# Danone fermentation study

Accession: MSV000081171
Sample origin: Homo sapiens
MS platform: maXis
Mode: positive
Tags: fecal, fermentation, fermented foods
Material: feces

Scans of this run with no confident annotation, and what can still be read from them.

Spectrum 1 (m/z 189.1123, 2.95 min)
83.052 (50)
83.083 (218)
84.091 (35)
91.047 (37)
97.102 (250) (C7H13+ (C2H4O4 lost))
98.102 (35)
99.035 (54)
101.097 (63) (C6H13O+ (C3H4O3 lost))
107.082 (82)
121.960 (43)
125.095 (444) (C8H13O+ (CH2O2 + H2O lost))
126.099 (68)
135.040 (49)
135.079 (106)
143.105 (126)
150.140 (46)
161.059 (43)
171.101 (648) (C9H15O3+ (H2O lost))
172.103 (40)
175.078 (49)
177.068 (47)
189.112 (1000) (C9H17O4+ precursor)
What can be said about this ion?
C9H17O4+; most likely C9H16O4 as [M+H]+. No structure assigned. This scan alone may not settle the call.
Structure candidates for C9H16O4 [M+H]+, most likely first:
  0.36 Azelaic acid, O=C(O)CCCCCCCC(=O)O
  0.64 not listed

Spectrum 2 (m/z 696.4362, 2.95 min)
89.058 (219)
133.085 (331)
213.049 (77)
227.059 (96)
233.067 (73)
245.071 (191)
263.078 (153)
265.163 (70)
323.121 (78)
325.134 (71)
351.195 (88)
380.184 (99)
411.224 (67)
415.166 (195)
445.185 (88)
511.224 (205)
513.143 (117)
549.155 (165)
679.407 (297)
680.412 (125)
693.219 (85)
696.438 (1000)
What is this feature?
Best ion formula, uncertain: C30H66NO16+. This scan alone may not settle the call.

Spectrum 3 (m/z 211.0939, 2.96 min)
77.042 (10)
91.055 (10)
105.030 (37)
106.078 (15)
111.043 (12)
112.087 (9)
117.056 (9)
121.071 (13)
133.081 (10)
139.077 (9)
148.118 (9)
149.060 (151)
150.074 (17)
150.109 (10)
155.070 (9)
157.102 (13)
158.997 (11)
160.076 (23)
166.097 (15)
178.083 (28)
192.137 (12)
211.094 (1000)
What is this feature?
Best ion formula, uncertain: C9H16NaO4+. This scan alone may not settle the call.

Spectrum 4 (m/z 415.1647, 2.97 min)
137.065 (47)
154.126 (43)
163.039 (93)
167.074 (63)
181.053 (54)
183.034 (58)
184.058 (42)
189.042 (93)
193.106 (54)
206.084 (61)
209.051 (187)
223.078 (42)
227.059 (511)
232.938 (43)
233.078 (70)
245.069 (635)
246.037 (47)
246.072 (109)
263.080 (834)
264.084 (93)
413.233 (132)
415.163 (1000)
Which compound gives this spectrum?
Formula candidates: C17H27N4O6S+ (score 0.08, explains 83%). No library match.

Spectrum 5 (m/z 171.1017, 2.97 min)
79.053 (55)
81.067 (85)
83.085 (433) (C6H11+ (C3H4O3 lost))
85.027 (57)
91.041 (43)
93.071 (57)
95.087 (41)
97.101 (1000) (C7H13+ (C2H2O3 lost))
104.008 (46)
105.066 (43)
107.084 (287)
111.077 (59)
125.095 (948) (C8H13O+ (CH2O2 lost))
135.082 (179)
135.113 (52)
143.101 (48)
148.055 (63)
152.111 (55)
153.093 (290)
155.105 (83)
167.086 (57)
168.065 (55)
Which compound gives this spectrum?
Composition C9H15O3+; not identified further. This scan alone may not settle the call.

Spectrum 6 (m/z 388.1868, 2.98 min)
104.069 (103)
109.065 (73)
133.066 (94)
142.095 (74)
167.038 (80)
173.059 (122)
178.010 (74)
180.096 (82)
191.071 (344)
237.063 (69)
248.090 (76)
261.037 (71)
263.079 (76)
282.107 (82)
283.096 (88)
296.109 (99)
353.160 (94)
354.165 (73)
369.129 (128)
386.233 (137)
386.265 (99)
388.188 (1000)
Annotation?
Best ion formula, uncertain: C20H26N3O5+.

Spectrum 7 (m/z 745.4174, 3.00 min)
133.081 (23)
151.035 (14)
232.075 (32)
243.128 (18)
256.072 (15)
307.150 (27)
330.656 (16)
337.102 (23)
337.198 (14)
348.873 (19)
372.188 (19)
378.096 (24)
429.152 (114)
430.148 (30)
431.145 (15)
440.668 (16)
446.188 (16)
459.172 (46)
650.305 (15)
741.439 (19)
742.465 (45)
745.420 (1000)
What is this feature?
Best ion formula, uncertain: C32H66NaO17+. This ion alone may not settle the call.

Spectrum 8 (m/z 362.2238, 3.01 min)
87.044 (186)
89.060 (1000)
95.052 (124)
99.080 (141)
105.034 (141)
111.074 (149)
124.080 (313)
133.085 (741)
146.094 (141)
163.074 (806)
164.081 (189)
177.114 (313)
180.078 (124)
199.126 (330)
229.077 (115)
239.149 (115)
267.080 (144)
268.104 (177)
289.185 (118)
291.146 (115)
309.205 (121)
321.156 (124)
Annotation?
Fragments with one fitting formula: 99.080 C6H11O+, 89.060 C4H9O2+, 87.044 C4H7O2+. Possible markers: 89.060 (polyethylene glycol unit). No confident formula. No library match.
